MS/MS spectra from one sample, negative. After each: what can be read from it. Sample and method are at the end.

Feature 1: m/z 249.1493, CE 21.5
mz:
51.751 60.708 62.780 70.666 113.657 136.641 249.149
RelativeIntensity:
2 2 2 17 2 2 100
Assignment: Best ion formula, uncertain: C15H21O3-. A better scan would help confirm this. RT = 1.6 min

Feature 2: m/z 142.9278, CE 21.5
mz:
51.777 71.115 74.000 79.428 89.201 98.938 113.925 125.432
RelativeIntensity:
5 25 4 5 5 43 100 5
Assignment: Likely inorganic or metal-containing ion. A better scan would help confirm this. RT = 1.6 min

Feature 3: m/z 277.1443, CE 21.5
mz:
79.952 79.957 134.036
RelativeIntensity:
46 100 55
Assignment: Best ion formula, uncertain: C16H21O4-. The spectrum may be mixed. RT = 1.7 min

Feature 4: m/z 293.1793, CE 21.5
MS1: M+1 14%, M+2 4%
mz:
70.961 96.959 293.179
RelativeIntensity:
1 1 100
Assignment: Likely formula C14H30O4S ([M-H]-, ion C14H29O4S-). Likely class: Organic sulfuric acids and derivatives. A better scan would help confirm this. RT = 1.7 min.
Peak assignments: 96.959: HO4S- (loss of C14H28) | 293.179: precursor
Structure candidates for C14H30O4S [M-H]-, most likely first: Myristyl sulfate, CCCCCCCCCCCCCCOS(=O)(=O)O 0.25 | sodium-tetradecyl-sulfate, CCCCC(CC)CCC(CC(C)C)OS(=O)(=O)O 0.14 | none of these 0.61

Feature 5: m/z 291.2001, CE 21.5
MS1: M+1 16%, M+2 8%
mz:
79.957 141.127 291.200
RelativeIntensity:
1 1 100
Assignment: Best ion formula, uncertain: C15H31O3S-. A better scan would help confirm this. RT = 1.7 min.
Structure candidates for C15H32O3S [M-H]-, most likely first: pentadecane-1-sulfonic acid, CCCCCCCCCCCCCCCS(=O)(=O)O 0.16 | pentadecane-5-sulfonic acid, CCCCCCCCCCC(CCCC)S(=O)(=O)O 0.03 | pentadecane-4-sulfonic acid, CCCCCCCCCCCC(CCC)S(=O)(=O)O 0.03 | none of these 0.78

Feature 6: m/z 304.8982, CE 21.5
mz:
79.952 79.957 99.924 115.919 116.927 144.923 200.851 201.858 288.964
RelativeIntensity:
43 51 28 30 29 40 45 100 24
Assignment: Likely inorganic or metal-containing ion. The spectrum may be mixed. RT = 1.7 min

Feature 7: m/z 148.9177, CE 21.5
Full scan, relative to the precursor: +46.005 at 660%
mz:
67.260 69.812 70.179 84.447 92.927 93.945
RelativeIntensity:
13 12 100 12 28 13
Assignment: Likely inorganic or metal-containing ion. A better scan would help confirm this. RT = 1.7 min

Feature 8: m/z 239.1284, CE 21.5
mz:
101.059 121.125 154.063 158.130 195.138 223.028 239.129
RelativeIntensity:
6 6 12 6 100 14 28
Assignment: Likely formula C13H20O4 ([M-H]-, ion C13H19O4-). A better scan would help confirm this. RT = 1.7 min.
Peak assignments: 154.063: C8H10O3-• | 195.138: C12H19O2- (loss of CO2) | 239.129: precursor

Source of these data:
Organism or sample type: Solanum lycopersicum
Acquired on: Thermo Q Exactive Plus Orbitrap
Sample metadata: treatment: hypoxia (48 h waterlogging); strain: Moneymaker; method: C30 reversed phase, negative mode; extract: isopropanol/chloroform/methanol lipid extraction; material: roots; chromatography: Reversed phase; Thermo Accucore C30 (150 x 2.1mm,2.6um)
Title: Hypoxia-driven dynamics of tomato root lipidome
